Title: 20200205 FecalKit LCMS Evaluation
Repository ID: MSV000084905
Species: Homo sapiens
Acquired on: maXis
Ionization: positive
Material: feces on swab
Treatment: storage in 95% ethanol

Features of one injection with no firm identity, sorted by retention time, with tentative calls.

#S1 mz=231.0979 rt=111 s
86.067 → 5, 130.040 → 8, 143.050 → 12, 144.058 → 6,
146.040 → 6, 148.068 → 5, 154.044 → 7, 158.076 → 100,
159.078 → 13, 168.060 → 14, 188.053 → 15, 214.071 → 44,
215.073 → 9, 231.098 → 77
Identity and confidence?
Precursor loses NH3 to 214.071. By mass alone: 130.040 C7H4N3+. No confident formula. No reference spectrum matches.

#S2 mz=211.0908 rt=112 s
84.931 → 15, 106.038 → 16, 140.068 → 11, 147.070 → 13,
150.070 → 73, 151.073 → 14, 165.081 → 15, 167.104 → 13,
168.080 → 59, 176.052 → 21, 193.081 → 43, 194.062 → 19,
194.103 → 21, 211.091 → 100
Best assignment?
Precursor loses NH3 to 194.062, H2O + NH3 to 176.052. No confident formula. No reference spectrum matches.

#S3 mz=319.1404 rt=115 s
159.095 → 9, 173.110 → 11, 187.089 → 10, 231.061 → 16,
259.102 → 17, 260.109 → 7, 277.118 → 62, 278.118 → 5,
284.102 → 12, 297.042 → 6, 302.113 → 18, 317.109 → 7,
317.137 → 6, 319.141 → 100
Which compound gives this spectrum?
Precursor loses NH3 to 302.113, H2O + NH3 to 284.102. No confident formula. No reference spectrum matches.

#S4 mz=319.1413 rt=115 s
130.062 → 5, 132.020 → 5, 159.092 → 28 C10H11N2+, 173.107 → 7 C11H13N2+,
187.089 → 29, 203.064 → 6, 231.059 → 6, 259.106 → 11 C14H15N2O3+,
277.117 → 44 C14H17N2O4+, 278.113 → 7 C13H16N3O4+, 284.102 → 11 C15H14N3O3+, 302.114 → 10 C15H16N3O4+,
317.134 → 8, 319.141 → 100 precursor
Annotation?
Tentative composition C15H19N4O4+.

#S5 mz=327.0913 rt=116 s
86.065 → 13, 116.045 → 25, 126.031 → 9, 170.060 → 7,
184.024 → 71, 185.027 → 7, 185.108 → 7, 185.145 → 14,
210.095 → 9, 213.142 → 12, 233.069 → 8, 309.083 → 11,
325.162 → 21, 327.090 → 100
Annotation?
No confident formula. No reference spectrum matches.

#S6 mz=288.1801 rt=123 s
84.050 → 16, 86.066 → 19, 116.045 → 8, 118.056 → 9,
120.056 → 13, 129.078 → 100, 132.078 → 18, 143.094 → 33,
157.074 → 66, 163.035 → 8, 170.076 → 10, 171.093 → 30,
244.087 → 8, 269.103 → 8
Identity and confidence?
By mass alone: 120.056 C6H6N3+. No confident formula. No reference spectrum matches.

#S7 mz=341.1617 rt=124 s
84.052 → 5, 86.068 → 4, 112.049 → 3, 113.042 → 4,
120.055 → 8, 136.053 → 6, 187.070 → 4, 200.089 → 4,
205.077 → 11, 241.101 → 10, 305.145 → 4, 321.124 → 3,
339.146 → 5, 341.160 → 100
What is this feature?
By mass alone: 120.055 C6H6N3+. No confident formula. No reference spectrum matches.

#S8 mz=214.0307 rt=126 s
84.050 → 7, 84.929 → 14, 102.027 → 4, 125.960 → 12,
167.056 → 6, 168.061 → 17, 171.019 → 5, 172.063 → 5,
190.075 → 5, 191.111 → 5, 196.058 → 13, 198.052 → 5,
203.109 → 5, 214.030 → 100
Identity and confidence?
No confident formula. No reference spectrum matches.

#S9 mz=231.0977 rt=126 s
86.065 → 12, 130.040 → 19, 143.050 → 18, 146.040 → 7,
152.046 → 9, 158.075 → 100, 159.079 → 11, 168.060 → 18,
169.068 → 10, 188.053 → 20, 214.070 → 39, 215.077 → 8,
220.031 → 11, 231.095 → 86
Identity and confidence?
Precursor loses NH3 to 214.070. No confident formula. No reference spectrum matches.

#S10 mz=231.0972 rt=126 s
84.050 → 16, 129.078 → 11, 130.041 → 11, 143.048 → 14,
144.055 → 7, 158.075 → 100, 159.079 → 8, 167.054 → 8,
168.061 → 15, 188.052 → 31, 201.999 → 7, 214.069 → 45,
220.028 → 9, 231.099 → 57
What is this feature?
Precursor loses NH3 to 214.069. By mass alone: 144.055 C8H6N3+. No confident formula. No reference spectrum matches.

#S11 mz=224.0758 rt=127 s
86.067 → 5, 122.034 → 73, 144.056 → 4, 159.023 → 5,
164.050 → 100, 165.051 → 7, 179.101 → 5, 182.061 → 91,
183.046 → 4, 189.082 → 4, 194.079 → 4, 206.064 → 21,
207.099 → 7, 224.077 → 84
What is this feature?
Precursor loses H2O to 206.064. By mass alone: 122.034 C5H4N3O+. No confident formula. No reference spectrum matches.

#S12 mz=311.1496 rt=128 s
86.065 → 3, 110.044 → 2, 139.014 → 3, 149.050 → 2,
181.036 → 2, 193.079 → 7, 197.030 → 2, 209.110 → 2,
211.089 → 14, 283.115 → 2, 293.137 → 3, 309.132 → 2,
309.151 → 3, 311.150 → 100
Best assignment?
Precursor loses H2O to 293.137. No confident formula. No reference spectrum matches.

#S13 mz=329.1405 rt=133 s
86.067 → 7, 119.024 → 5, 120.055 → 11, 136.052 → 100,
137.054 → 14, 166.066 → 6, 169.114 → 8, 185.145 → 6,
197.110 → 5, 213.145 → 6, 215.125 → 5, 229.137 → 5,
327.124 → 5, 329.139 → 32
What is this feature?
By mass alone: 166.066 C12H8N+, 120.055 C6H6N3+. No confident formula. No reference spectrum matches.

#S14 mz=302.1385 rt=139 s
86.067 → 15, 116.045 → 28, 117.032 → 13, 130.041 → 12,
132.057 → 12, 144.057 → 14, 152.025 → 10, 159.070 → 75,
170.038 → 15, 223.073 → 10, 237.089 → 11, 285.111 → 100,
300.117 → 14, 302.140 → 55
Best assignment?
Precursor loses NH3 to 285.111. No confident formula. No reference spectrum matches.

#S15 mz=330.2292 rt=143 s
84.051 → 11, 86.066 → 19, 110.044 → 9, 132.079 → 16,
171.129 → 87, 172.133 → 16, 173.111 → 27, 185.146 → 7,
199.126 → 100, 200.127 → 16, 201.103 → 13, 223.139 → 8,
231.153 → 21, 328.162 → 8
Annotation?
Tentative composition C17H32NO5+. Much of the strong signal is not assigned to this ion.

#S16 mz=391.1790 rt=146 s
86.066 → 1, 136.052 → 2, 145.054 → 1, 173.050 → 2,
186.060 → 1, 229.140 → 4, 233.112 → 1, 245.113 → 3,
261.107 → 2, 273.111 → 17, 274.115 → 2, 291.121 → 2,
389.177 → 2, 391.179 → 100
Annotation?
Tentative formulas, best first: C20H25F2N4S+ 0.84. If right, neutral C20H24F2N4S, [M+H]+. Under C20H25F2N4S+: fragment formulas: 273.111 C17H18FS+, 245.113 C16H15F2+, 233.112 C13H17N2S+, 229.140 C16H18F+, 173.050 C10H6FN2+, 145.054 C4H9N4S+. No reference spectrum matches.

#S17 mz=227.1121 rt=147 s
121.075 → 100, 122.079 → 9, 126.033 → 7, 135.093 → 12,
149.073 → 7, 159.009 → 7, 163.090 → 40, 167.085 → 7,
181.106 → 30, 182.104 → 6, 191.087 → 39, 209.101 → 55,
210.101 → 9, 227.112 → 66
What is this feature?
Precursor loses H2O to 209.101, CH2O2 to 181.106. By mass alone: 121.075 C7H9N2+. No confident formula. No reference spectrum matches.

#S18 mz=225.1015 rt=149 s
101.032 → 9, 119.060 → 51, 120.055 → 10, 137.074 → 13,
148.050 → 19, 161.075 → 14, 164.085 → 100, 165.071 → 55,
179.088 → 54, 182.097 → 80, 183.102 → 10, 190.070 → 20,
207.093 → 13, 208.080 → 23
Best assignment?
By mass alone: 119.060 C7H7N2+. No confident formula. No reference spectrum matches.

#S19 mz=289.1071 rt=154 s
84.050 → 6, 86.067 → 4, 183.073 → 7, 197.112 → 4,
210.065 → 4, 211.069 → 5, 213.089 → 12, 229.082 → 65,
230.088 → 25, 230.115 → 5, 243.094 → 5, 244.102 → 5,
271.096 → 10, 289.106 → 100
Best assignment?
Tentative composition C14H18NaO5+. A better scan would help confirm this.

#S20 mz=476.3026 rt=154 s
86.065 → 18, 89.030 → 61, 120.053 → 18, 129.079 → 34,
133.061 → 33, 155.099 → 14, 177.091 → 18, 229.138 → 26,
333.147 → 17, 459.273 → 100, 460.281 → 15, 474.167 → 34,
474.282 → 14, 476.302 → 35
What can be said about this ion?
Tentative composition C27H42NO6+.

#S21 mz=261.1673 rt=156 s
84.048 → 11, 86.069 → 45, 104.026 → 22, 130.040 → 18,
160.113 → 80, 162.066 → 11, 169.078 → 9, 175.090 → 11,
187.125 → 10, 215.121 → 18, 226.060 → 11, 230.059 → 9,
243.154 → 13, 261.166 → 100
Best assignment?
Precursor loses H2O to 243.154. No confident formula. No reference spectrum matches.

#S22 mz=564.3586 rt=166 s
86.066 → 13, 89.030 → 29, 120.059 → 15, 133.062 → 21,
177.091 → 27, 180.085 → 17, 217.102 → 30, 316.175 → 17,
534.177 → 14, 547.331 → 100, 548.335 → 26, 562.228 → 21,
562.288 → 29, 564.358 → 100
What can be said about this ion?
Precursor loses NH3 to 547.331. Tentative formulas, best first: C28H54NO8S+ 0.43. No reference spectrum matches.

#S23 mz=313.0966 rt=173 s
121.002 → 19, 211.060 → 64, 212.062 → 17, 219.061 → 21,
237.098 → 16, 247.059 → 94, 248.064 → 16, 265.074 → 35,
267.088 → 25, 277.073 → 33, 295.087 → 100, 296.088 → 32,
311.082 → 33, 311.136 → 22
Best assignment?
Precursor loses 2 H2O to 277.073, CH2O2 to 267.088. No confident formula. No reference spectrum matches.

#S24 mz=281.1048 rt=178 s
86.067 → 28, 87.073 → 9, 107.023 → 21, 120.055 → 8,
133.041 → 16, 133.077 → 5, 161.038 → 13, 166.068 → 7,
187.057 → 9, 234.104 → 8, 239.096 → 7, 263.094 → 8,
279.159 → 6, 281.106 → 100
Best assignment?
By mass alone: 120.055 C6H6N3+. No confident formula. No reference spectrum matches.

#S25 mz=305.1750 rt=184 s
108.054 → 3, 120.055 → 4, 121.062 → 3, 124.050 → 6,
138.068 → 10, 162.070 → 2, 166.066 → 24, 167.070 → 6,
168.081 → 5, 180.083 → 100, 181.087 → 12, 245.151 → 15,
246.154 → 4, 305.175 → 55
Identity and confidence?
Tentative composition C18H25O4+. This spectrum alone may not be enough to confirm it. Much of the strong signal is not assigned to this ion.

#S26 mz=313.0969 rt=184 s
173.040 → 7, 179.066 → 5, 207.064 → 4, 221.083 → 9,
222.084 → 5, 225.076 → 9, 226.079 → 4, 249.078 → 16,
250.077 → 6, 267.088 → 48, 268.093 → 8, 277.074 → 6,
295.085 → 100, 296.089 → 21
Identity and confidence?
Precursor loses H2O to 295.085. No confident formula. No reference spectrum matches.

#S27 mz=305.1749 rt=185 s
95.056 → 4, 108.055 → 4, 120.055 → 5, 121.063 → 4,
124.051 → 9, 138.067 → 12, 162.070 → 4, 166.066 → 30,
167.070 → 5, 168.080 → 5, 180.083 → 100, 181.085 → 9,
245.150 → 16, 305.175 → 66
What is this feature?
Tentative composition C18H25O4+. This spectrum alone may not be enough to confirm it. Much of the strong signal is not assigned to this ion.

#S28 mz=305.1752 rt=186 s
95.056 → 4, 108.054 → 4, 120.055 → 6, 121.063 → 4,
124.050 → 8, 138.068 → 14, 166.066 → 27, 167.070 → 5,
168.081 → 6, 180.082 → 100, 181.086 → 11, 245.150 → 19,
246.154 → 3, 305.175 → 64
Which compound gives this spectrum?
Tentative composition C18H25O4+. This spectrum alone may not be enough to confirm it. Much of the strong signal is not assigned to this ion.

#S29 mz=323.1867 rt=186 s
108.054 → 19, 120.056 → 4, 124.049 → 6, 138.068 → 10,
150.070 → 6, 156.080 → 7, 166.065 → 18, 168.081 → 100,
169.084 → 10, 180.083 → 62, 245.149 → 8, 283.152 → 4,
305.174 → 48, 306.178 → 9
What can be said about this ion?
Tentative composition C18H27O5+. Another ion of the same compound would help confirm this. Much of the strong signal is not assigned to this ion.
